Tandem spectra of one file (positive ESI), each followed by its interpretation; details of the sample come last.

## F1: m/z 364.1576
peak_list = {121.101: (13, "C9H13+"), 130.049: (23, "C5H8NO3+"), 131.055: 8, 133.103: (11, "C10H13+"), 157.099: 10, 162.023: (100, "C5H8NO3S+"), 167.071: (14, "C9H11O3+"), 167.109: 14, 175.055: 12, 177.038: (29, "C10H9OS+"), 178.045: 10, 201.129: 20, 203.053: (16, "C12H11OS+"), 203.128: (14, "C10H19O4+"), 218.077: 14, 220.079: (8, "C12H14NOS+"), 229.087: 8, 233.099: (49, "C14H17OS+"), 234.106: 13, 259.118: 16, 271.145: 8, 308.096: (18, "C15H18NO4S+"), 317.176: (11, "C19H25O4+"), 345.210: 9, 347.185: 8, 348.216: 8, 360.685: 8, 362.195: 9}
-> Tentative composition C19H26NO4S+. Retention time: 299 s.

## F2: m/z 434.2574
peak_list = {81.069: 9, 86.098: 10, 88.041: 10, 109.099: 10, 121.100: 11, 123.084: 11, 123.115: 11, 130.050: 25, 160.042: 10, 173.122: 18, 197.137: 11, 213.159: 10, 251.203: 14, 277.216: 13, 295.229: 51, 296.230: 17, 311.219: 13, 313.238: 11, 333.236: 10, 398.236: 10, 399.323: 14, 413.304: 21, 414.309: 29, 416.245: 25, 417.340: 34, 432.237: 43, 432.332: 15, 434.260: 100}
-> Mass differences fit H2O to 416.245, 2 H2O to 398.236. By mass alone: 88.041 C3H6NO2+. Retention time: 296 s.

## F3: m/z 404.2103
peak_list = {85.102: (7, "C6H13+"), 119.085: (7, "C9H11+"), 121.100: (6, "C9H13+"), 122.026: (29, "C3H8NO2S+"), 123.081: (19, "C8H11O+"), 130.049: (34, "C5H8NO3+"), 131.087: (6, "C10H11+"), 141.090: (18, "C8H13O2+"), 159.033: 11, 161.096: (7, "C11H13O+"), 162.025: 9, 164.038: (47, "C5H10NO3S+"), 165.066: 6, 175.115: (9, "C9H19OS+"), 193.159: (8, "C13H21O+"), 195.079: (9, "C14H11O+"), 195.174: (14, "C13H23O+"), 221.155: 9, 222.160: 6, 223.176: 10, 224.176: 9, 227.108: (87, "C12H19O2S+"), 228.109: 16, 239.165: (19, "C14H23O3+"), 241.182: 30, 242.159: (7, "C13H24NOS+"), 386.204: 16, 402.286: 100}
-> Tentative composition C19H34NO6S+. This scan alone may not settle the call. Retention time: 302 s.

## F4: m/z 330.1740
peak_list = {116.067: 7, 122.026: (8, "C3H8NO2S+"), 123.031: 8, 130.051: (31, "C5H8NO3+"), 141.127: (15, "C9H17O+"), 146.165: 8, 151.110: (7, "C10H15O+"), 164.040: 8, 175.083: 10, 205.121: (10, "C13H17O2+"), 208.169: (23, "C13H22NO+"), 209.154: (46, "C13H21O2+"), 225.133: (90, "C13H21OS+"), 226.131: 8, 226.159: (7, "C16H20N+"), 226.183: 8, 237.164: 13, 239.177: 9, 244.142: 7, 266.162: 14, 267.165: 11, 284.170: (8, "C15H26NO2S+"), 285.185: 33, 312.164: (27, "C16H26NO3S+"), 313.156: 25, 314.160: 8, 315.198: 8, 330.176: (100, "C16H28NO4S+ (precursor)")}
-> Ion C16H28NO4S+, likely [M+H]+ of C16H27NO4S; structure open. Retention time: 293 s.

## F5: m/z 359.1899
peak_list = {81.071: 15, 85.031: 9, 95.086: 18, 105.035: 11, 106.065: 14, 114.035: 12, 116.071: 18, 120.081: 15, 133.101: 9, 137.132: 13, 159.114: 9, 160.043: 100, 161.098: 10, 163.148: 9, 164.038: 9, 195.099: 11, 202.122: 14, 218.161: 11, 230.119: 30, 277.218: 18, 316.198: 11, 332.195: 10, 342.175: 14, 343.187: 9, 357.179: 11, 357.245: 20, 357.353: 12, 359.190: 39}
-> Tentative composition C21H28ClN2O+. Another ion of the same compound would help confirm this. Retention time: 292 s.

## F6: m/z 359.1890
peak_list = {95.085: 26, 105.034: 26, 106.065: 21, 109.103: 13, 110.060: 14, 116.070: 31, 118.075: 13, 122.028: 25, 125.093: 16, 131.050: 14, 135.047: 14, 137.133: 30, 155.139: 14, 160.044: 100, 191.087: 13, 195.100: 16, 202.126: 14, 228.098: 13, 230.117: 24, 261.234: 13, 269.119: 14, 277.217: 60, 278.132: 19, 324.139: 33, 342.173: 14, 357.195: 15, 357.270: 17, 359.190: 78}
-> By mass alone: 137.133 C10H17+, 116.070 C5H10NO2+. Retention time: 293 s.

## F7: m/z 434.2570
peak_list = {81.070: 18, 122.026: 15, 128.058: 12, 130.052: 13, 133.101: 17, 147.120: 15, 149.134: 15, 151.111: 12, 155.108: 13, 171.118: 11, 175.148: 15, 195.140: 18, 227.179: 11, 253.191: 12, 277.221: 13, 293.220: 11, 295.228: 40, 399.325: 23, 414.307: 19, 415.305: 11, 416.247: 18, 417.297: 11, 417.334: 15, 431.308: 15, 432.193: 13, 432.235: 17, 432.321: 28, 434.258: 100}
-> Mass differences fit H2O to 416.247. By mass alone: 149.134 C11H17+, 81.070 C6H9+. Retention time: 295 s.

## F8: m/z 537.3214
peak_list = {86.097: (4, "C5H12N+"), 121.099: (4, "C9H13+"), 126.024: 14, 136.075: (3, "C8H10NO+"), 144.103: (5, "C7H14NO2+"), 146.063: (4, "C6H12NOS+"), 147.115: (4, "C11H15+"), 160.045: 3, 162.117: 3, 187.113: (3, "C13H15O+"), 215.140: (3, "C10H19N2O3+"), 227.148: (3, "C13H23OS+"), 237.160: (4, "C13H21N2O2+"), 237.189: 3, 287.222: (6, "C16H31O4+"), 324.129: 3, 410.287: (3, "C23H40NO5+"), 411.325: (4, "C23H43N2O4+"), 412.308: (17, "C23H42NO5+"), 413.305: 5, 484.248: 3, 500.293: 3, 524.250: 3, 534.292: 5, 534.344: 3, 535.298: 11, 535.619: 4, 537.320: (100, "C25H49N2O8S+ (precursor)")}
-> Ion C25H49N2O8S+, likely [M+H]+ of C25H48N2O8S; structure open. This scan alone may not settle the call. Retention time: 291 s.
Possible structures for C25H48N2O8S [M+H]+ (probability): C[N+](C)(C)CC(CC(=O)[O-])OC(=O)CCCCCCCCCCCCCCC(=O)NCCS(=O)(=O)O (in silico), p=16% | something else, p=84%

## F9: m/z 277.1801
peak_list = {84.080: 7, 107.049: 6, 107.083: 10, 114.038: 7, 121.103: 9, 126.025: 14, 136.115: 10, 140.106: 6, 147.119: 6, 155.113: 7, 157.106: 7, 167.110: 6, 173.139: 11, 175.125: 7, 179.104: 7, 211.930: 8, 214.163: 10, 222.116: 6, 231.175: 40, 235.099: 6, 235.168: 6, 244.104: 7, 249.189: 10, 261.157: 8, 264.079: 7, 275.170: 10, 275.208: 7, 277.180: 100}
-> Mass differences fit C2H2O to 235.168, CH2O2 to 231.175. By mass alone: 121.103 C9H13+, 84.080 C5H10N+. Commonly read as 84.080 (lysine or pipecolate immonium), though other structures fit. Retention time: 292 s.

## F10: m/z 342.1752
peak_list = {81.069: (12, "C6H9+"), 86.098: (14, "C5H12N+"), 106.064: (14, "C7H8N+"), 109.101: (17, "C8H13+"), 133.068: (20, "C6H13OS+"), 135.115: 12, 155.017: (12, "C7H7O2S+"), 166.058: 13, 171.118: (13, "C13H15+"), 174.100: 14, 207.122: 11, 220.172: 34, 221.105: 10, 221.153: (22, "C14H21O2+"), 222.156: 16, 222.188: 12, 223.169: (13, "C14H23O2+"), 227.175: 10, 237.133: (25, "C14H21OS+"), 239.138: 11, 255.146: 13, 279.130: 12, 296.174: 16, 300.197: 11, 307.185: 13, 324.160: (16, "C17H26NO3S+"), 325.129: 17, 342.173: (100, "C17H28NO4S+ (precursor)")}
-> Tentative composition C17H28NO4S+. This scan alone may not settle the call. Retention time: 298 s.

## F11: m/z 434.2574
peak_list = {86.096: (5, "C5H12N+"), 116.069: 6, 121.102: (6, "C9H13+"), 123.117: (8, "C9H15+"), 133.103: (6, "C7H17S+"), 159.120: (6, "C9H19S+"), 173.116: (11, "C9H17O3+"), 195.139: (7, "C12H19O2+"), 213.158: 6, 243.171: 5, 244.135: (7, "C12H22NO2S+"), 277.219: 14, 293.216: (6, "C15H33O3S+"), 295.228: (28, "C18H31O3+"), 311.219: (9, "C18H31O4+"), 381.314: 5, 398.237: (11, "C21H36NO4S+"), 399.327: 10, 413.301: 8, 414.230: 5, 414.307: 11, 415.315: 11, 416.245: (23, "C21H38NO5S+"), 417.333: 14, 431.321: 6, 432.236: 16, 432.313: 16, 434.257: (100, "C21H40NO6S+ (precursor)")}
-> Tentative composition C21H40NO6S+. This spectrum alone may not be enough to confirm it. Retention time: 294 s.

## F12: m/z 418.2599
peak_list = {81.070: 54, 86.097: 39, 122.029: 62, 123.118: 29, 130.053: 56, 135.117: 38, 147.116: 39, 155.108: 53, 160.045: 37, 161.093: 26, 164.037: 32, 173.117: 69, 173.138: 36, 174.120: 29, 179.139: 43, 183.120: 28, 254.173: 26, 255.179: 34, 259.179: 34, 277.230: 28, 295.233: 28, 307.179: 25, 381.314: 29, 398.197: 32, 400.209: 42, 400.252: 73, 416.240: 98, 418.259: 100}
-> Tentative composition C21H40NO5S+. This scan alone may not settle the call. Retention time: 300 s.

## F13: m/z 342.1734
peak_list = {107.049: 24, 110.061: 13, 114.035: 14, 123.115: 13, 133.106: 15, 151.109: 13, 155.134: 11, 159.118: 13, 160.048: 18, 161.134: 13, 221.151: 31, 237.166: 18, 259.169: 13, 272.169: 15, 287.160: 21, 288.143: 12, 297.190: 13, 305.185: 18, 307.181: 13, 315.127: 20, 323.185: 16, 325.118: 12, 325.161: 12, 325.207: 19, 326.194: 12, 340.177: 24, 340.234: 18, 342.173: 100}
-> Tentative composition C17H28NO4S+. This scan alone may not settle the call. Retention time: 294 s.

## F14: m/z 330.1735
peak_list = {81.070: (8, "C6H9+"), 122.027: (10, "C3H8NO2S+"), 130.050: (22, "C5H8NO3+"), 139.020: (10, "C7H7OS+"), 141.130: 20, 157.101: (6, "C12H13+"), 160.044: (7, "C6H10NO2S+"), 164.037: (6, "C5H10NO3S+"), 183.114: 6, 201.088: 5, 207.139: (8, "C13H19O2+"), 208.171: (20, "C13H22NO+"), 209.155: (53, "C13H21O2+"), 225.131: (90, "C13H21OS+"), 226.133: 8, 226.181: (10, "C13H24NO2+"), 244.140: 8, 266.158: (13, "C15H24NOS+"), 267.175: 6, 270.148: 8, 283.166: 9, 285.184: 11, 286.187: 7, 294.151: (6, "C16H24NO2S+"), 312.165: (31, "C16H26NO3S+"), 313.149: (13, "C16H25O4S+"), 313.169: 14, 330.172: (100, "C16H28NO4S+ (precursor)")}
-> Ion C16H28NO4S+, likely [M+H]+ of C16H27NO4S; structure open. Class: Carboxylic acids and derivatives. Retention time: 294 s.

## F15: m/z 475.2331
peak_list = {119.084: (8, "C9H11+"), 131.089: 10, 133.102: (11, "C10H13+"), 135.116: (8, "C10H15+"), 145.101: (24, "C11H13+"), 147.117: (12, "C11H15+"), 157.102: (9, "C12H13+"), 160.043: 14, 171.116: (88, "C13H15+"), 172.121: 8, 183.117: (18, "C14H15+"), 193.122: (10, "C12H17O2+"), 197.133: (8, "C15H17+"), 199.146: (9, "C15H19+"), 253.196: (41, "C19H25+"), 254.198: 10, 255.213: (36, "C19H27+"), 256.212: 13, 293.206: 8, 299.202: (61, "C20H27O2+"), 300.200: 10, 301.217: (100, "C20H29O2+"), 302.224: 15, 457.243: 8, 472.325: 16, 473.273: 8, 473.330: 12, 475.233: (14, "C26H35O8+ (precursor)")}
-> Tentative composition C26H35O8+. Retention time: 300 s.

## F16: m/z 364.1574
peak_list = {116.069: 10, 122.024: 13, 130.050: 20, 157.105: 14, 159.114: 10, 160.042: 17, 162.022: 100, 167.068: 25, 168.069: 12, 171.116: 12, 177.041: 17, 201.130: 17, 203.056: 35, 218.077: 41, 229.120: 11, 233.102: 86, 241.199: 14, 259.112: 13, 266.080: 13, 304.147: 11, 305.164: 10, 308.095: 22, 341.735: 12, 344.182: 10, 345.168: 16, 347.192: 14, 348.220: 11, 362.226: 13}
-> Mass differences fit C4H8 to 308.095. By mass alone: 116.069 C5H10NO2+. Retention time: 301 s.

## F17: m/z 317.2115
peak_list = {118.075: 21, 123.117: (18, "C9H15+"), 131.084: (46, "C10H11+"), 142.078: 19, 143.091: 21, 147.117: (22, "C11H15+"), 149.099: 56, 171.119: 27, 185.130: (29, "C14H17+"), 195.120: 39, 197.130: (34, "C15H17+"), 199.151: 23, 212.155: 17, 213.162: (33, "C16H21+"), 225.106: 18, 227.139: 23, 253.193: (54, "C19H25+"), 258.153: 56, 259.171: (22, "C17H23O2+"), 271.205: (39, "C19H27O+"), 297.183: 22, 299.140: 30, 299.200: (69, "C20H27O2+"), 300.210: 23, 301.149: 19, 315.195: 78, 315.237: 17, 317.211: (100, "C20H29O3+ (precursor)")}
-> Ion C20H29O3+, likely [M+H]+ of C20H28O3; structure open. Retention time: 301 s.

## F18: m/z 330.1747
peak_list = {116.072: (4, "C5H10NO2+"), 122.026: (5, "C3H8NO2S+"), 130.050: (7, "C5H8NO3+"), 139.022: (5, "C7H7OS+"), 141.128: (12, "C9H17O+"), 155.089: (4, "C9H15S+"), 157.104: (6, "C9H17S+"), 160.046: 6, 208.170: (29, "C13H22NO+"), 209.154: (31, "C13H21O2+"), 223.117: (7, "C13H19OS+"), 225.131: (65, "C13H21OS+"), 226.132: 11, 226.180: (5, "C13H24NO2+"), 227.123: 4, 244.137: (5, "C12H22NO2S+"), 266.157: (6, "C15H24NOS+"), 267.177: 5, 269.192: 4, 270.154: (6, "C14H24NO2S+"), 283.169: 6, 284.170: (6, "C15H26NO2S+"), 285.185: 13, 294.154: (3, "C16H24NO2S+"), 295.134: (5, "C16H23O3S+"), 312.164: (21, "C16H26NO3S+"), 313.151: 20, 330.174: (100, "C16H28NO4S+ (precursor)")}
-> Ion C16H28NO4S+, likely [M+H]+ of C16H27NO4S; structure open. Retention time: 295 s.

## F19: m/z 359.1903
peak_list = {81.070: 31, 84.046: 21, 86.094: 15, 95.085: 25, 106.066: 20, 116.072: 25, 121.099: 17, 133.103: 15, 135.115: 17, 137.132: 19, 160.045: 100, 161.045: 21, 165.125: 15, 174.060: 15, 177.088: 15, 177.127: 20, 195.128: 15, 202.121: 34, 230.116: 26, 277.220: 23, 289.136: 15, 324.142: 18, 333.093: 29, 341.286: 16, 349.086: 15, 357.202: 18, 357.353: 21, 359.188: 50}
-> Tentative composition C21H28ClN2O+. Another ion of the same compound would help confirm this. Retention time: 291 s.

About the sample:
Organism or sample type: Mus musculus
MS platform: maXis
Extract: ethanol-water (9:1)
Strain: C57Bl/6
Method: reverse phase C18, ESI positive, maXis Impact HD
Health: NASH, obesity, HCC,CD8KO, ABX
Treatment: high-fat diet
Antibiotics: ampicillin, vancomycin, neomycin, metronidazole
Genotype: Cd8a knockout
Material: feces
Time: 11 months
Project: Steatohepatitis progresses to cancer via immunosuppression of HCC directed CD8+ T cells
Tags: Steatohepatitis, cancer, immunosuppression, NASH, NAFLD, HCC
